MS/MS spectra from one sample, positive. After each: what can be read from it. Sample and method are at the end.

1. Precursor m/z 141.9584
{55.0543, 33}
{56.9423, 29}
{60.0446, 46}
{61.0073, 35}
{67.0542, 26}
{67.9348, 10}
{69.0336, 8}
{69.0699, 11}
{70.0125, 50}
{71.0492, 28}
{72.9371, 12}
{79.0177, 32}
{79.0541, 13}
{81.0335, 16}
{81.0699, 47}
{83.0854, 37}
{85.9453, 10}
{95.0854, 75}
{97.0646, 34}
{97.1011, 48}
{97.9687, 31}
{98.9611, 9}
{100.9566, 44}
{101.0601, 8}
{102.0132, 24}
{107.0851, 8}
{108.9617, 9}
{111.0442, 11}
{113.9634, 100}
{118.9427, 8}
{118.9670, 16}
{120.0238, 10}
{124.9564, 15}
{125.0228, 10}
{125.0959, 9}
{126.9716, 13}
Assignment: Likely iron adduct ion: FeC3H4NO2+. tR 433 s.

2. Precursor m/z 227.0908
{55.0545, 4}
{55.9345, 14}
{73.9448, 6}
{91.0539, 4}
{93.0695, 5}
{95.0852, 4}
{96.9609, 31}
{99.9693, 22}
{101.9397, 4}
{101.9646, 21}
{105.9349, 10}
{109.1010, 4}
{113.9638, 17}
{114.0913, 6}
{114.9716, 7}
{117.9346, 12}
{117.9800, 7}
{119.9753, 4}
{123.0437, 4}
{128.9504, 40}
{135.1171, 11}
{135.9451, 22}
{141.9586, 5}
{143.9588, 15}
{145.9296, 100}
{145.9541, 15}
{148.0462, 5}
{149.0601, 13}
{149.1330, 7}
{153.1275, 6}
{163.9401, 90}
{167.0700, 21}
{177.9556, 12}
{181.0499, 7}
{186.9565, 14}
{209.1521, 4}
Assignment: Ion C11H15O5+, likely [M+H]+ of C11H14O5; structure open. Much of the strong signal is not assigned to this ion. tR 430 s.

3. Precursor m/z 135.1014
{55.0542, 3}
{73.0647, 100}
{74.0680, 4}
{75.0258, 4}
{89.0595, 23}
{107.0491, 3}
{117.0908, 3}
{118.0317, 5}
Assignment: Likely 2-(2-Ethoxyethoxy)ethanol, CCOCCOCCO (C6H14O3, [M+H]+). Likely class: Organooxygen compounds. tR 433 s.
Peak formulas, by exact mass: 73.0647 C4H9O+ from *CCOCC | 89.0595 C4H9O2+ (C2H6O lost)
Structure candidates for C6H14O3 [M+H]+, most likely first: 2-(2-Ethoxyethoxy)ethanol, CCOCCOCCO: 80% | other: 20%

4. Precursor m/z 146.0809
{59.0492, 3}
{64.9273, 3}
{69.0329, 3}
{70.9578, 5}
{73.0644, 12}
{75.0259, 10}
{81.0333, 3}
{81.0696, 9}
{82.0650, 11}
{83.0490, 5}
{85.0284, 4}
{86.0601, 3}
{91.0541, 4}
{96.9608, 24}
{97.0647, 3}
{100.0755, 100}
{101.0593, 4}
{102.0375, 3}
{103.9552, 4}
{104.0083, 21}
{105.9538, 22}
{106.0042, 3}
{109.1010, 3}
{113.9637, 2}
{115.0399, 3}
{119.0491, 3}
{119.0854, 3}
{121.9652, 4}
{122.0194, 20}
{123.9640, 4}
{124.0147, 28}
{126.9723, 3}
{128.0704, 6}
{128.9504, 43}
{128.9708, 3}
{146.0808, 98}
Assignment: Ion C6H12NO3+, likely [M+H]+ of C6H11NO3; structure open. tR 430 s.

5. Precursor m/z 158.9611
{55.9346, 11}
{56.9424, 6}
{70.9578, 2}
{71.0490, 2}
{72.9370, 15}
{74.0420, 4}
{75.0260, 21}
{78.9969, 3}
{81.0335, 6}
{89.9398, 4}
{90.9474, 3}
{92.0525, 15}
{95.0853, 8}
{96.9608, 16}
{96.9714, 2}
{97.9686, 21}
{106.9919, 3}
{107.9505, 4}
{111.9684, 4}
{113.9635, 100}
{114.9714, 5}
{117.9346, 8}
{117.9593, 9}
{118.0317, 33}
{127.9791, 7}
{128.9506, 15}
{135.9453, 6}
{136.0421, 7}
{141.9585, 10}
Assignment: Likely inorganic or metal-containing ion. tR 431 s.

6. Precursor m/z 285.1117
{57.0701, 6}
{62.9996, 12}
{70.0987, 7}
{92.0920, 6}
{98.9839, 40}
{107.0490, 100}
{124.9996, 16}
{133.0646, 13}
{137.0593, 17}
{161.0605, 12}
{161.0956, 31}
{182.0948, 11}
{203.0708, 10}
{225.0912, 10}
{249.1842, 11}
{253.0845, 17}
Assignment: Composition C17H17O4+; not identified further. tR 429 s.
Peak formulas, by exact mass: 57.0701 C4H9+ | 107.0490 C7H7O+ (C10H10O3 lost) | 133.0646 C9H9O+ (C8H8O3 lost) | 137.0593 C8H9O2+ (C9H8O2 lost) | 161.0605 C10H9O2+ (C7H8O2 lost) | 161.0956 C11H13O+ (C6H4O3 lost) | 203.0708 C12H11O3+ (C5H6O lost) | 225.0912 C15H13O2+ (C2H4O2 lost)
Structure candidates for C17H18O5 [M+H-H2O]+, most likely first: 3'-Deoxy-4-O-methylepisappanol, COC1c2ccc(O)cc2OCC1(O)Cc1ccc(O)cc1: 26% | other: 74%

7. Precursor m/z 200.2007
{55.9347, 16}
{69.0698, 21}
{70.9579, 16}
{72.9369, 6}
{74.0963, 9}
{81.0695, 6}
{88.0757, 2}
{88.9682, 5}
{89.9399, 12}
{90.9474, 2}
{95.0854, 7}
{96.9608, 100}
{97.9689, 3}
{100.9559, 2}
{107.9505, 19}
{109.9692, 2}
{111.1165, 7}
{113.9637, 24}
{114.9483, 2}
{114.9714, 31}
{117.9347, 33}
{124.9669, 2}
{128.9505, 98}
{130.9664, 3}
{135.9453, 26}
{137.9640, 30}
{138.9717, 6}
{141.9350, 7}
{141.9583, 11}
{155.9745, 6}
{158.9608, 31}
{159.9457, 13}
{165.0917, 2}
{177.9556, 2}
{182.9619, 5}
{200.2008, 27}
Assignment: Best ion formula, uncertain: C12H26NO+. This spectrum alone may not be enough to confirm it. Much of the strong signal is not assigned to this ion. tR 431 s.

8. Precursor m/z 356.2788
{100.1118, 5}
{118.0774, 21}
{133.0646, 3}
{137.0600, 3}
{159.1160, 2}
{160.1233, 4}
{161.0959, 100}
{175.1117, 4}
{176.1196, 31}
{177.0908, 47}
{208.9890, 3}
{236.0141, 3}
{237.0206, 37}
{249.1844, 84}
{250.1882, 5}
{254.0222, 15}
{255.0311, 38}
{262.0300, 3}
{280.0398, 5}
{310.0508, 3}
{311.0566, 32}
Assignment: Formula candidates: C20H38NO4+, score 0.31. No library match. tR 434 s.

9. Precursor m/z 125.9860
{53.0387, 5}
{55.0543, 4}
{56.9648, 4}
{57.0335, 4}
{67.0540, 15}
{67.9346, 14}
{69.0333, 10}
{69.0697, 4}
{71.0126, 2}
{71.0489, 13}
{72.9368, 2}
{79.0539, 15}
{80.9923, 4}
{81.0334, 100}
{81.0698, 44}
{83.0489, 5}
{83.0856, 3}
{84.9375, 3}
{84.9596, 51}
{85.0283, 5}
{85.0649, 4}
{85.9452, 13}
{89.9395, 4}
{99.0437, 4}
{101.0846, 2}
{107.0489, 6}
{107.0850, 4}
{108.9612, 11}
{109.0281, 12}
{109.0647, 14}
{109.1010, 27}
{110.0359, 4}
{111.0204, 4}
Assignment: Formula: undetermined. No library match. tR 435 s.

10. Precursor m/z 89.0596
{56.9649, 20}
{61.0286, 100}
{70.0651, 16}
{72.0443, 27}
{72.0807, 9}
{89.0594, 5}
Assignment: Losses from the precursor: C2H4 to 61.0286. By mass alone: 61.0286 C2H5O2+. Formula: undetermined. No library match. tR 433 s.

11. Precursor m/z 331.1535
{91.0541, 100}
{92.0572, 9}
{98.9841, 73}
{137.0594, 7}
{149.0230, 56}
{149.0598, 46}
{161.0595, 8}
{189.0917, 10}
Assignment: Ion C19H23O5+, likely [M+H]+ of C19H22O5; structure open. tR 434 s.
Peak formulas, by exact mass: 91.0541 C7H7+ | 137.0594 C8H9O2+ (C11H14O3 lost) | 149.0230 C8H5O3+ (C11H18O2 lost) | 149.0598 C9H9O2+ (C10H14O3 lost) | 161.0595 C10H9O2+ (C9H14O3 lost) | 189.0917 C12H13O2+ (C7H10O3 lost)

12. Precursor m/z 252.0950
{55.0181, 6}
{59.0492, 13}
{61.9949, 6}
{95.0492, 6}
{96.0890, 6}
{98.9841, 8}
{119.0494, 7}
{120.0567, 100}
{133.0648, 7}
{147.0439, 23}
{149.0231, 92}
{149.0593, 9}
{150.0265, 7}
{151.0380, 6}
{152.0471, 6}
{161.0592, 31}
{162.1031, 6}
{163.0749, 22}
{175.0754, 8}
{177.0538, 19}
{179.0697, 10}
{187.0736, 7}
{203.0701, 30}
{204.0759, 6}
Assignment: By mass alone: 95.0492 C6H7O+, 59.0492 C3H7O+, 55.0181 C3H3O+. Formula: undetermined. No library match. tR 432 s.

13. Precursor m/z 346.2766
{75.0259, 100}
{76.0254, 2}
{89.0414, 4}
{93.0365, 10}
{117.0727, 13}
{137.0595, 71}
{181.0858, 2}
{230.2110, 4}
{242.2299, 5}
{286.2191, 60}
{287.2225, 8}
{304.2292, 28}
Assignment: Losses from the precursor: C3H6 to 304.2292. Formula candidates: C19H40NO2S+, score 0.22. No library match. tR 429 s.

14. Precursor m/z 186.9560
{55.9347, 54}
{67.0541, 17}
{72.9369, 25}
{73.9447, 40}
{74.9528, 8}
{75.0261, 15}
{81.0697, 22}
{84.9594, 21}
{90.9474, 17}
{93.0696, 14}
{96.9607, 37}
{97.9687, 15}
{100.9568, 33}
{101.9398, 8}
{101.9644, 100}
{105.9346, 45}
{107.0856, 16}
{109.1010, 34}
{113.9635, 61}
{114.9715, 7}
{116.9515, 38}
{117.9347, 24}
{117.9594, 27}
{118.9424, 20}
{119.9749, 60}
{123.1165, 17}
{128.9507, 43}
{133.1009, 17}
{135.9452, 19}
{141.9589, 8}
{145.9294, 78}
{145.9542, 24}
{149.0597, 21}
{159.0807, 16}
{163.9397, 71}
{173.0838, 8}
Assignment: Likely inorganic or metal-containing ion. tR 429 s.

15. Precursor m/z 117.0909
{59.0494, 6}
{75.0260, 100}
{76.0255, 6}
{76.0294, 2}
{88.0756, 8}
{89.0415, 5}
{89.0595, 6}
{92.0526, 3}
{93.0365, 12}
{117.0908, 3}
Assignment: Composition C6H13O2+; not identified further. This scan alone may not settle the call. Much of the strong signal is not assigned to this ion. tR 434 s.

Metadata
Organisms in the study include: Aspergillaceae sp., Meruliaceae sp.
MS platform: Q Exactive Plus
Extract: 50/50 methanol/water
Material: unwetted wood shavings
Dataset: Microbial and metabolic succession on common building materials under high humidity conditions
